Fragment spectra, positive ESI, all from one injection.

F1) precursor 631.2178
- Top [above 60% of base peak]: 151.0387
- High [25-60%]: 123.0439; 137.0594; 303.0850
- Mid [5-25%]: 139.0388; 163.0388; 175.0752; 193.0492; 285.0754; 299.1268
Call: By mass alone: 139.0388 C7H7O3+, 123.0439 C7H7O2+. It comes off at 3.1 min.

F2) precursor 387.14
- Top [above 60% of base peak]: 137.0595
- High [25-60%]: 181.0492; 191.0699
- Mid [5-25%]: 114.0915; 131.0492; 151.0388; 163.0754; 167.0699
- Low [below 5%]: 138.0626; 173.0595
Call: By mass alone: 114.0915 C6H12NO+. It comes off at 3.2 min.

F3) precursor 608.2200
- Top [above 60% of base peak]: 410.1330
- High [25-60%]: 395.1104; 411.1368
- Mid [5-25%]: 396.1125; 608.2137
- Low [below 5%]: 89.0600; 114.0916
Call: Ion C31H36NaO11+, likely [M+Na]+ of C31H36O11; structure open. The selected precursor is its M+1 isotope peak. It comes off at 3.2 min.

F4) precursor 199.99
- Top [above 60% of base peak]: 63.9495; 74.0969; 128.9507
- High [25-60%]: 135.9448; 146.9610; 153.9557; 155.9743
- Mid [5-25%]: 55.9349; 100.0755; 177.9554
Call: Likely inorganic or metal-containing ion. It comes off at 3.2 min.

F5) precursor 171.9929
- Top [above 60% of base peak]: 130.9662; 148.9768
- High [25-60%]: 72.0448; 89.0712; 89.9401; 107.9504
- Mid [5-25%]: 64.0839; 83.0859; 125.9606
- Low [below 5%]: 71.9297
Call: Likely inorganic or metal-containing ion. It comes off at 3.2 min.

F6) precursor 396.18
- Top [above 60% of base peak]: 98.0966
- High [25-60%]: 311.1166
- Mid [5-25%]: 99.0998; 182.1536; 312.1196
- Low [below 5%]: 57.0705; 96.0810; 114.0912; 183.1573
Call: Tentatively CC(C)CC(=O)N1CCCC(COc2cccc3c2C(N)=NS(=O)(=O)N3)C1 (C18H26N4O4S, [M+H]+). The selected precursor is its M+1 isotope peak. It comes off at 3.2 min.

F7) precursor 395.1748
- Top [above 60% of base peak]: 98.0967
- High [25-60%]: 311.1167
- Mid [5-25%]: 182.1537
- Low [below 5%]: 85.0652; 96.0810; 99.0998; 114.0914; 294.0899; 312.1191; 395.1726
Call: By mass alone: 98.0967 C6H12N+. It comes off at 3.2 min.

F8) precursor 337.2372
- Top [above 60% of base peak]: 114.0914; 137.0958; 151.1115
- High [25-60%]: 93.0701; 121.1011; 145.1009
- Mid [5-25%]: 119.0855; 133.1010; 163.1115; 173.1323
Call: By mass alone: 173.1323 C13H17+, 145.1009 C11H13+, 137.0958 C9H13O+, 133.1010 C10H13+, 119.0855 C9H11+, 114.0914 C6H12NO+, 93.0701 C7H9+. It comes off at 3.3 min.

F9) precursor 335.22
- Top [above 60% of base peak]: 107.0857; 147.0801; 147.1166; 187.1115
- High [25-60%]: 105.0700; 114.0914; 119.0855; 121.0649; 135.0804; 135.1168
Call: By mass alone: 147.1166 C11H15+, 135.0804 C9H11O+, 121.0649 C8H9O+, 119.0855 C9H11+, 114.0914 C6H12NO+, 107.0857 C8H11+, 105.0700 C8H9+. It comes off at 3.3 min.

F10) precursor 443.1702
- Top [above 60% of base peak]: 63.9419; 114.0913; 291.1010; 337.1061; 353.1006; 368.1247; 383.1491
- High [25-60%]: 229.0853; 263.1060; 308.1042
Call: By mass alone: 114.0913 C6H12NO+. It comes off at 3.3 min.

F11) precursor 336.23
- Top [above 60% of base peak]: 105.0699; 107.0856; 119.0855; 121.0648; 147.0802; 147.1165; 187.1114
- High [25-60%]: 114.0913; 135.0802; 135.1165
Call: By mass alone: 147.1165 C11H15+, 135.0802 C9H11O+, 121.0648 C8H9O+, 119.0855 C9H11+, 114.0913 C6H12NO+, 107.0856 C8H11+, 105.0699 C8H9+. It comes off at 3.3 min.

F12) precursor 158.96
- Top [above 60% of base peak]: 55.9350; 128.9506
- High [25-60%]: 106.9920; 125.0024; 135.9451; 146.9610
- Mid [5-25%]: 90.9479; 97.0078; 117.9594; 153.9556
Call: Likely inorganic or metal-containing ion. It comes off at 3.3 min.

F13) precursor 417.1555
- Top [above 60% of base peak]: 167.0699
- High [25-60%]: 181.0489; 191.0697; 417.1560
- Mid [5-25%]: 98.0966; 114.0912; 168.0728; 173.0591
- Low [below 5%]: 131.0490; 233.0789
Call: By mass alone: 114.0912 C6H12NO+, 98.0966 C6H12N+. It comes off at 3.3 min.

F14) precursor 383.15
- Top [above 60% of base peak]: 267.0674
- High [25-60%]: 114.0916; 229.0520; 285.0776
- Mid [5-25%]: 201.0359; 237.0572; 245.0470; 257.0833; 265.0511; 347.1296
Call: By mass alone: 114.0916 C6H12NO+. It comes off at 3.3 min.

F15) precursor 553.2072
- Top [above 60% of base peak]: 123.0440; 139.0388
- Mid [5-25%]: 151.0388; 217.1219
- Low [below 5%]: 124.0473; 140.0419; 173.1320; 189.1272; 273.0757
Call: By mass alone: 139.0388 C7H7O3+, 123.0440 C7H7O2+. It comes off at 3.3 min.

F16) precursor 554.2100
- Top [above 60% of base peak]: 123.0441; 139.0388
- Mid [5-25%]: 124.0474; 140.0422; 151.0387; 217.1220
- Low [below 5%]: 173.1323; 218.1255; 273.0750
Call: Ion formula probably C30H33O10+. The selected precursor is its M+1 isotope peak. It comes off at 3.3 min.

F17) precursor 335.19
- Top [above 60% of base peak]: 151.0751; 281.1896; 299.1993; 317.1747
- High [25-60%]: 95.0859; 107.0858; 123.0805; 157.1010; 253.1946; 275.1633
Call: By mass alone: 157.1010 C12H13+, 123.0805 C8H11O+, 107.0858 C8H11+, 95.0859 C7H11+. It comes off at 3.4 min.

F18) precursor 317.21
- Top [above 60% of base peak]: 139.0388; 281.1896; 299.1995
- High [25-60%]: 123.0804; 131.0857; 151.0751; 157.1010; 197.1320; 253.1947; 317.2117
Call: By mass alone: 157.1010 C12H13+, 139.0388 C7H7O3+, 131.0857 C10H11+, 123.0804 C8H11O+. It comes off at 3.4 min.

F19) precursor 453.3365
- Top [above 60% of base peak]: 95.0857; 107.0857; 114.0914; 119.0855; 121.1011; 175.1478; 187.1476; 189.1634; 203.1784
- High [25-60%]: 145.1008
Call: By mass alone: 145.1008 C11H13+, 119.0855 C9H11+, 114.0914 C6H12NO+, 107.0857 C8H11+, 95.0857 C7H11+. It comes off at 3.4 min.

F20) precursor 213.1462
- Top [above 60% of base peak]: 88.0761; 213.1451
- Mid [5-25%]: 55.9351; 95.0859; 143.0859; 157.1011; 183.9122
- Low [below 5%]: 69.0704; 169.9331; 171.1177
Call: No confident match or formula. It comes off at 3.4 min.

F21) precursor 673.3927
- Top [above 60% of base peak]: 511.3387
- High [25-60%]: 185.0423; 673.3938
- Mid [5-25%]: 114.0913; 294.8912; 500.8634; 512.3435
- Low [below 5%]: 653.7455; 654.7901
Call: By mass alone: 114.0913 C6H12NO+. It comes off at 3.4 min.

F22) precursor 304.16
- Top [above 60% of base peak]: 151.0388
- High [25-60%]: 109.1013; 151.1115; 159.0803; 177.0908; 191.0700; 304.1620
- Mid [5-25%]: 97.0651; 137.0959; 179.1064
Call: By mass alone: 97.0651 C6H9O+. It comes off at 3.4 min.

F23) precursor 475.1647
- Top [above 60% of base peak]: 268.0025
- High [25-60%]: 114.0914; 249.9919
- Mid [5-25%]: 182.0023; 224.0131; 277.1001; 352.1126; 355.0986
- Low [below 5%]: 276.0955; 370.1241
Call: By mass alone: 114.0914 C6H12NO+. It comes off at 3.4 min.

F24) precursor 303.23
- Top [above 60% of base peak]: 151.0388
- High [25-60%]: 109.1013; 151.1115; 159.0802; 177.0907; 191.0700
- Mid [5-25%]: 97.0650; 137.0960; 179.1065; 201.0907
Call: By mass alone: 151.1115 C10H15O+, 137.0960 C9H13O+, 109.1013 C8H13+, 97.0650 C6H9O+. It comes off at 3.4 min.

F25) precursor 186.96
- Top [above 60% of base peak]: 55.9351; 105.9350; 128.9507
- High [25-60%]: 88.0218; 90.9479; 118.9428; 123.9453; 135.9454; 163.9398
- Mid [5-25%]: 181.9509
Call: Likely inorganic or metal-containing ion. It comes off at 3.4 min.

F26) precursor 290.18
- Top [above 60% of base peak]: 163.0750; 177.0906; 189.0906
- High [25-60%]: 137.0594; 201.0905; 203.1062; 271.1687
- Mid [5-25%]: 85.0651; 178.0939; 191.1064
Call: By mass alone: 85.0651 C5H9O+. It comes off at 3.5 min.

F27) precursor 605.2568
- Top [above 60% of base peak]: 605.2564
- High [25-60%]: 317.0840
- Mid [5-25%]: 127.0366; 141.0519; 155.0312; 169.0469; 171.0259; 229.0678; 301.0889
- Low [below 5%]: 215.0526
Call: No confident match or formula. It comes off at 3.5 min.

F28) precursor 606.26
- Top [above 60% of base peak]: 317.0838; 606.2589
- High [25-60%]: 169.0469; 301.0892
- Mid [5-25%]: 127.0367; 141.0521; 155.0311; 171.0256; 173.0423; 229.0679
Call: Ion C29H42NaO12+, likely [M+Na]+ of C29H42O12; structure open. The selected precursor is its M+1 isotope peak. It comes off at 3.5 min.

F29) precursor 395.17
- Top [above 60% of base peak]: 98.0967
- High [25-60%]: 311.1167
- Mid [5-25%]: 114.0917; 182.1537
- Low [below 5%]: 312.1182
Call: By mass alone: 114.0917 C6H12NO+, 98.0967 C6H12N+. It comes off at 3.5 min.

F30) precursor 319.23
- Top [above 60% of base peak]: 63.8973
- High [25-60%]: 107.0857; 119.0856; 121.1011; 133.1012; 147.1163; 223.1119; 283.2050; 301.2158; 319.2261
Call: By mass alone: 119.0856 C9H11+, 107.0857 C8H11+. It comes off at 3.5 min.

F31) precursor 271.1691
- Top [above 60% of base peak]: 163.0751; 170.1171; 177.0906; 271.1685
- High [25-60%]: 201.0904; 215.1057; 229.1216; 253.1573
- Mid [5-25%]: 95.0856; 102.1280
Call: By mass alone: 102.1280 C6H16N+, 95.0856 C7H11+. It comes off at 3.5 min.

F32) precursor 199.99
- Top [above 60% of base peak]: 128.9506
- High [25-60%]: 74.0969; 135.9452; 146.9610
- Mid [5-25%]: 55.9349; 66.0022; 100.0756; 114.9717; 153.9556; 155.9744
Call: Likely iron adduct ion: FeC4H13O3Cl+. It comes off at 3.5 min.

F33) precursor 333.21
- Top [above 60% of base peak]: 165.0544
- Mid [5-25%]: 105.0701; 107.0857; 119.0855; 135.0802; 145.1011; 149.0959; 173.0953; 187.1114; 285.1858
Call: By mass alone: 145.1011 C11H13+, 119.0855 C9H11+, 107.0857 C8H11+, 105.0701 C8H9+. It comes off at 3.5 min.

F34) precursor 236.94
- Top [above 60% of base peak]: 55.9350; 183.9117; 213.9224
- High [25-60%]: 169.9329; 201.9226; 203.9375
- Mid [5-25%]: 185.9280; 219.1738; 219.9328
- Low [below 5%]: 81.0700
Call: Likely inorganic or metal-containing ion. It comes off at 3.5 min.

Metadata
Organism: Euphorbiaceae
Acquired on: Q-Exactive Plus
Preparation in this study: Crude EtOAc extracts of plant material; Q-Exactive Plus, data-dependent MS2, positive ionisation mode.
Setting: New Caledonia
Material: plant crude extract
Extract: ethyl acetate
Method: Q-Exactive Plus, ddMS2, positive mode
Title: New Caledonian Euphorbiaceae part1
Keywords: euphorbiaceae, new-caledonia
